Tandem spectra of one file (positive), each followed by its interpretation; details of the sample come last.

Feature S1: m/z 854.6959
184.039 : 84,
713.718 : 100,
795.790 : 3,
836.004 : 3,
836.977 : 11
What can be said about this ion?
A weak lead: PC O-42:3, C50H96NO7P, [M+H]+. Observed at 3957 s.
Peak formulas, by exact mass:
- 713.718 C49H93O2+ (loss of CH4NO5P)
- 184.039 C11H6NO2+

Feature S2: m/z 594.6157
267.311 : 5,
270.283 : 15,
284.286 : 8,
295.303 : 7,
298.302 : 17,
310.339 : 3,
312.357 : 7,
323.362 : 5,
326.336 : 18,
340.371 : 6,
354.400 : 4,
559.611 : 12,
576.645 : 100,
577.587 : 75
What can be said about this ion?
Best ion formula, uncertain: C39H80NO2+. Observed at 3952 s.

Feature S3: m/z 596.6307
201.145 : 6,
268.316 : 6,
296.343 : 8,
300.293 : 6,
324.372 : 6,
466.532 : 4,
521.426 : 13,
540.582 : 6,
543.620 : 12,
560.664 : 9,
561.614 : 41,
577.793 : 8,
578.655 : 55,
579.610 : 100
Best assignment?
Best ion formula, uncertain: C39H82NO2+. Observed at 3960 s.

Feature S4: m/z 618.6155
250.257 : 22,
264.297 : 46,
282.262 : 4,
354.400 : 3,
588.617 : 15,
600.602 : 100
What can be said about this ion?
Composition C41H80NO2+; not identified further. A better scan would help confirm this. Observed at 3953 s.

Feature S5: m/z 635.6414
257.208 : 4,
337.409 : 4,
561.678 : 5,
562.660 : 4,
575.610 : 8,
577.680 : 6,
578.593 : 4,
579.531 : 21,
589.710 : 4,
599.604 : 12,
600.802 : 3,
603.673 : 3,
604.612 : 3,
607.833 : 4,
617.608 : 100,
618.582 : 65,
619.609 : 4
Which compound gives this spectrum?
Likely inorganic or metal-containing ion. Observed at 3948 s.

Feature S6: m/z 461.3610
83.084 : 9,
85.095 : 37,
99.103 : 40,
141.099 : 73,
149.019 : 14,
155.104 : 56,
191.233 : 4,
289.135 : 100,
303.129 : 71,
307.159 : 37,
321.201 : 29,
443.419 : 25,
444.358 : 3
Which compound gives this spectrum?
Composition C29H49O4+; not identified further. A better scan would help confirm this. Much of the strong signal is not assigned to this ion. Observed at 3949 s.

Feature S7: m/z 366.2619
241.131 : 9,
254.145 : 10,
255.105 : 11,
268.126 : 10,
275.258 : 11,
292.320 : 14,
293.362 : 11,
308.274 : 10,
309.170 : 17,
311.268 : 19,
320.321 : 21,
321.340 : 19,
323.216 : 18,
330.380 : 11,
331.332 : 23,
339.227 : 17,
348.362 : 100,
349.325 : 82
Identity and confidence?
Best ion formula, uncertain: C21H36NO4+. A better scan would help confirm this. Observed at 3941 s.

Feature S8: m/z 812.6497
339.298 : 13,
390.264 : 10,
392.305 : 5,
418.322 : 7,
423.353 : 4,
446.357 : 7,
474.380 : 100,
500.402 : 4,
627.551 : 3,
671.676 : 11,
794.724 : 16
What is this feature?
Ion C47H91NO7P+, likely [M+H]+ of C47H90NO7P; structure open. A better scan would help confirm this. Observed at 3942 s.
Peak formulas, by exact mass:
- 390.264 C23H36NO4+

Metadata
Source: Homo sapiens
Mass spectrometer: LTQ Orbitrap Velos
Method: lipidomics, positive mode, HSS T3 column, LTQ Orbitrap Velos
Time: 12 h
Treatment: icMERS-CoV infection
Extract: MPLEx chloroform phase (lipids)
Material: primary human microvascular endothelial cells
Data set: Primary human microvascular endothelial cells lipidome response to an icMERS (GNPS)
